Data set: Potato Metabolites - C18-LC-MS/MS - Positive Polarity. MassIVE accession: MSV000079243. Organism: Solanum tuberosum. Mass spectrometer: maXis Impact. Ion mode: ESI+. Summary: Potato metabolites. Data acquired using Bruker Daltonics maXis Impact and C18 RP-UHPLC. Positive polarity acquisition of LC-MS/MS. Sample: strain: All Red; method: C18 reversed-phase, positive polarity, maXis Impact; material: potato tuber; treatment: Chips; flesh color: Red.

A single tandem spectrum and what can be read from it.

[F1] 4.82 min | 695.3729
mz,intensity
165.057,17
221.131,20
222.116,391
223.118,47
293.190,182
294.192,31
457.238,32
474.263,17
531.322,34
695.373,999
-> Formula candidates: C35H55N2O12+ 0.17.
